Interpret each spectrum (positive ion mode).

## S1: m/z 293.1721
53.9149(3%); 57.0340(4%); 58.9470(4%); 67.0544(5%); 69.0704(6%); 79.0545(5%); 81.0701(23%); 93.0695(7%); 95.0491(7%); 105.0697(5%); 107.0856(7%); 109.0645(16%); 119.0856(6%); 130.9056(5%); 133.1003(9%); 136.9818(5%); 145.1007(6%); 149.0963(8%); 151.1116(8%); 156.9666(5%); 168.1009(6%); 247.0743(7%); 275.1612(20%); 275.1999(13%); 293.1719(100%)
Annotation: Ion formula probably C15H26NaO4+. This scan alone may not settle the call. (p = 0.76). Retention 3.7 min.

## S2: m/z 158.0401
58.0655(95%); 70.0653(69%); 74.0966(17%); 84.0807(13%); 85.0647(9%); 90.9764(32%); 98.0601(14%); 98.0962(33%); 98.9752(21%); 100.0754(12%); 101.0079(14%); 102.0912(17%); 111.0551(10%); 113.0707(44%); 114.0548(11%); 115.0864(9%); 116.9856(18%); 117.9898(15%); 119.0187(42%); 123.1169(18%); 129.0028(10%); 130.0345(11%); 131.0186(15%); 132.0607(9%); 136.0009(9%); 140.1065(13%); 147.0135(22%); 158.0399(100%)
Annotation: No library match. No confident formula. Fragments with one fitting formula: 98.0601 C5H8NO+, 85.0647 C5H9O+, 70.0653 C4H8N+, 58.0655 C3H8N+. Possible markers: 70.0653 (proline immonium). Retention 0.3 min.

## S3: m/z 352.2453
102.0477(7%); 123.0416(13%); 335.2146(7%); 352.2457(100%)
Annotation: Ion formula probably C18H35NNaO4+. This scan alone may not settle the call. Retention 6.5 min.

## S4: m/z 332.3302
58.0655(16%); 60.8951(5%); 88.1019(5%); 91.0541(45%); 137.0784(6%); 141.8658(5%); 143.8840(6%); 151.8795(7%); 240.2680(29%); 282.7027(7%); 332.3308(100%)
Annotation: Ion formula C23H42N+; adduct and structure open. Likely class: Benzene and substituted derivatives. This scan alone may not settle the call. (p = 0.98). Retention 7.0 min.

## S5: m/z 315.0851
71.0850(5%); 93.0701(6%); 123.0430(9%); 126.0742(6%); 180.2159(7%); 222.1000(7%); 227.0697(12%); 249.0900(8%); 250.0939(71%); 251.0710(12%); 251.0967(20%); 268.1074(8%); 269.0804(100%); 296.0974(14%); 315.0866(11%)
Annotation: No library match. No confident formula. Precursor loses CH2O2 to 269.0804. Fragments with one fitting formula: 93.0701 C7H9+, 71.0850 C5H11+. Retention 3.3 min.

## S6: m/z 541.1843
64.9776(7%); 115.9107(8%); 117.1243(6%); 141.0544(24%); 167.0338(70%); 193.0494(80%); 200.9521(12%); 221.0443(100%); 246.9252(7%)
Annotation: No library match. Candidate ion formulas, none certain: C32H29O8+, score 0.76. If right, neutral C32H28O8, [M+H]+. If C32H29O8+: fragments: 221.0443 C11H9O5+, 193.0494 C10H9O4+, 167.0338 C8H7O4+, 141.0544 C7H9O3+. Retention 6.7 min.

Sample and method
Sample origin: Ceratotherium simum simum (southern white rhinoceros)
Acquired on: Q Exactive
Run details: material: feces; method: C18 reverse phase, positive ESI, Q Exactive; extract: methanol-water (1:1); sex: male; health: healthy
Project: SD Zoo - Rhino fecal samples 2019
